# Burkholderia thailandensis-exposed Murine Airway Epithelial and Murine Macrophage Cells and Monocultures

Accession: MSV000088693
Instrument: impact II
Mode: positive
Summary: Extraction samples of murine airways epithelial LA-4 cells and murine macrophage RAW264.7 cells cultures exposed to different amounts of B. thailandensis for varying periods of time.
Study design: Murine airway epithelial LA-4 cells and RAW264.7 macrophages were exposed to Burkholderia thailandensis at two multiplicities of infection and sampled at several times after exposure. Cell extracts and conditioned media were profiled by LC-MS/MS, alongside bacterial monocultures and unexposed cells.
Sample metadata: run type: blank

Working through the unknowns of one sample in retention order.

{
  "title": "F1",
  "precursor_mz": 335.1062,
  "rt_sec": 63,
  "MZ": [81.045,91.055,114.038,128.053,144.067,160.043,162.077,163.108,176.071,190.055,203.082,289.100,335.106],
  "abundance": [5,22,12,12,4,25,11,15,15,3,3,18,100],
  "ion": ["C4H5N2+","C7H7+","C5H8NS+","C6H10NS+","C6H10NO3+ (C10H9NOS lost)","C6H10NO2S+ (C10H9NO2 lost)","C6H12NO4+ (C10H7NS lost)","","C10H10NO2+ (C6H9NO2S lost)","","C11H11N2O2+ (C5H8O2S lost)","","C16H19N2O4S+ precursor"]
}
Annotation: [M+H]+ of C16H18N2O4S; a weak lead is Penicillin G, CC1(C)SC2C(NC(=O)Cc3ccccc3)C(=O)N2C1C(=O)O or something close to it. Class: Peptidomimetics. Estimated probability 0.69.
Candidates for C16H18N2O4S [M+H]+, with the chance of each: Penicillin G, CC1(C)SC2C(NC(=O)Cc3ccccc3)C(=O)N2C1C(=O)O 69%; benzylpenillic acid, CC1(C)SC2C(C(=O)O)N=C(Cc3ccccc3)N2C1C(=O)O 7%; benzylpenicillenic acid, CC(C)(S)C(NC=C1N=C(Cc2ccccc2)OC1=O)C(=O)O 4%; CC1(C)SC(C2N=C(Cc3ccccc3)OC2=O)NC1C(=O)O 4%; something else 16%

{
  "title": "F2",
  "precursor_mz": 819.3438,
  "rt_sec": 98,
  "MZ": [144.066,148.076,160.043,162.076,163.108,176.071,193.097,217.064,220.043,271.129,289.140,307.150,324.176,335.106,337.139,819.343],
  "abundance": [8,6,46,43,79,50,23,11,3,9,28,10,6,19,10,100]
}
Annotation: By mass alone: 163.108 C6H15N2O3+, 144.066 C6H10NO3+. Formula: undetermined. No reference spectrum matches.

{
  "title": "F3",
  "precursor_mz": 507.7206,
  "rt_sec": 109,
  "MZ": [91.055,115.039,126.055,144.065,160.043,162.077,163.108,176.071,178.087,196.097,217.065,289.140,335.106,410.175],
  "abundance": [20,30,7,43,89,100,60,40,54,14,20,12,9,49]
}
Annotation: By mass alone: 163.108 C6H15N2O3+, 144.065 C6H10NO3+, 126.055 C6H8NO2+, 115.039 C5H7O3+, 91.055 C7H7+. Possible markers: 91.055 (benzyl or tropylium). Formula: undetermined. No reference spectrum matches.

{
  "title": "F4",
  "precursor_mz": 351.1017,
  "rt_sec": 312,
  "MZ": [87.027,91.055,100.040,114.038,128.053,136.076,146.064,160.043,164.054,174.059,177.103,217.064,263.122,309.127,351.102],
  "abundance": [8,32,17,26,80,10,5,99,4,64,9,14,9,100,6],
  "ion": ["C4H7S+","C7H7+","C4H6NO2+","C5H8NS+","C6H10NS+","C8H10NO+","C6H12NOS+","C6H10NO2S+ (C10H9NO3 lost)","C9H10NS+ (C7H9NO5 lost)","C7H12NO2S+ (C9H7NO3 lost)","C10H13N2O+ (C6H6O4S lost)","C8H13N2O3S+ (C8H6O2 lost)","C14H19N2OS+ (C2O4 lost)","","C16H19N2O5S+ precursor"]
}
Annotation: The ion is C16H19N2O5S+. Estimated probability 0.98.

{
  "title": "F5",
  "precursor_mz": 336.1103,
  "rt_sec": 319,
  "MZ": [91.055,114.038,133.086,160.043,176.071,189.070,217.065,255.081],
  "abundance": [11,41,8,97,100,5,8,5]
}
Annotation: Ion formula probably C16H19N2O4S+. The selected precursor is its M+1 isotope peak. Estimated probability 0.72.

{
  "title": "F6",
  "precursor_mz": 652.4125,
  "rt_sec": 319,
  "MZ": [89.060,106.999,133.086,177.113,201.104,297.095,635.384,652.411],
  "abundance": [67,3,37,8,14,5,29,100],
  "ion": ["C4H9O2+ from *CCOCCO","","C6H13O3+ from *CCOCCOCCO","C8H17O4+ from *CCOCCOCCOCCO","","","C28H59O15+ (NH3 lost)","C28H62NO15+ precursor"]
}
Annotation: Likely HO-PEG14-OH, OCCOCCOCCOCCOCCOCCOCCOCCOCCOCCOCCOCCOCCOCCO (C28H58O15, [M+NH4]+). Estimated probability 0.73.
Candidates for C28H58O15 [M+NH4]+, with the chance of each: HO-PEG14-OH, OCCOCCOCCOCCOCCOCCOCCOCCOCCOCCOCCOCCOCCOCCO 73%; something else 27%

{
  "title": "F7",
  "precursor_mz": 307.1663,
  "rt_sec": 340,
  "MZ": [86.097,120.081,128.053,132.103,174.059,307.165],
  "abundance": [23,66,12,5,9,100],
  "ion": ["C5H12N+","C8H10N+ (C8H13NO4 lost)","","","","C16H23N2O4+ precursor"]
}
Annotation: Ion formula probably C16H23N2O4+. Class: Carboxylic acids and derivatives. Estimated probability 0.73.

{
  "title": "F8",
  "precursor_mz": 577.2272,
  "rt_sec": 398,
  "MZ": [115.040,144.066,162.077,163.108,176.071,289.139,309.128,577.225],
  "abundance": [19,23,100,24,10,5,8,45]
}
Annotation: By mass alone: 163.108 C6H15N2O3+, 162.077 C6H12NO4+, 144.066 C6H10NO3+, 115.040 C5H7O3+. Formula candidates: C28H34N4NaO8+ (score 0.09, explains 100%). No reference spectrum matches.

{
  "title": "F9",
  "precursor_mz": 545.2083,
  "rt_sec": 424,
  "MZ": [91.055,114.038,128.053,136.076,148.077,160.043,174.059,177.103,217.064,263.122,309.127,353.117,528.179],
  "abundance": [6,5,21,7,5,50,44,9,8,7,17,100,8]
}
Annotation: By mass alone: 136.076 C8H10NO+, 91.055 C7H7+. Formula candidates: C26H33N4O7S+ (score 0.15, explains 100%). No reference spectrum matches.

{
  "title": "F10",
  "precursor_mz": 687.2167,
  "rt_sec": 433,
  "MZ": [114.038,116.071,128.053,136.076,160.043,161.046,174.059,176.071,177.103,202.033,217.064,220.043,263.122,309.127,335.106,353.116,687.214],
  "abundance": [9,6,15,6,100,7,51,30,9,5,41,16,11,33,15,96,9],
  "ion": ["C5H8NS+","C5H10NO2+","C6H10NS+","C8H10NO+","C6H10NO2S+","","C7H12NO2S+","C10H10NO2+","C10H13N2O+","","C8H13N2O3S+","C11H10NO2S+","C14H19N2OS+","","","","C32H39N4O9S2+ precursor"]
}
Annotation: [M+H]+ of C32H38N4O9S2; a weak lead is CC1(C)SC(C(NC(=O)Cc2ccccc2)C(=O)N2C(C(NC(=O)Cc3ccccc3)C(=O)O)SC(C)(C)C2C(=O)O)NC1C(=O)O or something close to it. Estimated probability 0.52.
Candidates for C32H38N4O9S2 [M+H]+, with the chance of each: CC1(C)SC(C(NC(=O)Cc2ccccc2)C(=O)N2C(C(NC(=O)Cc3ccccc3)C(=O)O)SC(C)(C)C2C(=O)O)NC1C(=O)O 52%; something else 48%

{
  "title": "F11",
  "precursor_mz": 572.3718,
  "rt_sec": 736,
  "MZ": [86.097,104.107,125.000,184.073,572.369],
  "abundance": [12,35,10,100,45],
  "ion": ["C5H12N+","C5H14NO+","C2H6O4P+","C5H15NO4P+","C30H55NO7P+ precursor"]
}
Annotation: A weak lead: LPC 22:4, C30H54NO7P, [M+H]+. Estimated probability 0.52.

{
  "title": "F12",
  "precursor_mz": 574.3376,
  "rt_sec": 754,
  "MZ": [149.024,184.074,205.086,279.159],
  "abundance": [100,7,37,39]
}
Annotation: Formula candidates: C32H48NO8+ (score 0.75, explains 94%). If C32H48NO8+: peaks explained: 279.159 C16H23O4+, 205.086 C12H13O3+, 149.024 C8H5O3+. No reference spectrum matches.

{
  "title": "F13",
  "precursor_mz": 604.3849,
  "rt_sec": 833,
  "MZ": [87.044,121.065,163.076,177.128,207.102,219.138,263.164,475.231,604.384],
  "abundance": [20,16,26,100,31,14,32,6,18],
  "ion": ["C4H7O2+","C8H9O+","C10H11O2+","C12H17O+ from *Cc1cc(C)c(O)c(C(C)(C)C)c1","C12H15O3+","C14H19O2+ from *C(=O)CCc1cc(C)c(O)c(C(C)(C)C)c1","C16H23O3+ from *CCOC(=O)CCc1cc(C)c(O)c(C(C)(C)C)c1","","C34H54NO8+ precursor"]
}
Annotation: Likely Cc1cc(CCC(=O)OCCOCCOCCOC(=O)CCc2cc(C)c(O)c(C(C)(C)C)c2)cc(C(C)(C)C)c1O (C34H50O8, [M+NH4]+). Class: Benzene and substituted derivatives. Estimated probability 0.84.
Candidates for C34H50O8 [M+NH4]+, with the chance of each: Cc1cc(CCC(=O)OCCOCCOCCOC(=O)CCc2cc(C)c(O)c(C(C)(C)C)c2)cc(C(C)(C)C)c1O 84%; something else 16%

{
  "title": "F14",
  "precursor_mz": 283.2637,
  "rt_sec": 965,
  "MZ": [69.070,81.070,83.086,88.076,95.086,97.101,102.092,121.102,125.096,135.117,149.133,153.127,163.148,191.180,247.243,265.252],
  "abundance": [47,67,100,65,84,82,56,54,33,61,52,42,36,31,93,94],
  "ion": ["C5H9+","C6H9+","C6H11+","","C7H11+ (C11H24O2 lost)","C7H13+ (C11H22O2 lost)","","C9H13+ (C9H22O2 lost)","C8H13O+ (C10H22O lost)","C10H15+ (C8H20O2 lost)","C11H17+ (C7H18O2 lost)","C10H17O+ (C8H18O lost)","","","C18H31+ (2 H2O lost)","C18H33O+ (H2O lost)"]
}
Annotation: Ion C18H35O2+, likely [M+H]+ of C18H34O2; structure open. Class: Fatty Acyls. Estimated probability 0.85.

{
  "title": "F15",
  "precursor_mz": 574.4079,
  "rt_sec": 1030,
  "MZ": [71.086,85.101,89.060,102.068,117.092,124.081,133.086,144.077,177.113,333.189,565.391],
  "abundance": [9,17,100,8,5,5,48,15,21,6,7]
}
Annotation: By mass alone: 144.077 C5H10N3O2+, 89.060 C4H9O2+, 85.101 C6H13+, 71.086 C5H11+. Possible markers: 89.060 (polyethylene glycol unit). Formula candidates: C29H56N3O8+ (score 0.11, explains 84%). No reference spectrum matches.

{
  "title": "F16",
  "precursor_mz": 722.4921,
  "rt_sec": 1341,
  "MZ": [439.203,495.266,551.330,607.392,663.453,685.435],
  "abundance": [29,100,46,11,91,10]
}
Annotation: Formula candidates: C44H69NO5P+ (score 0.08, explains 92%). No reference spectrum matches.
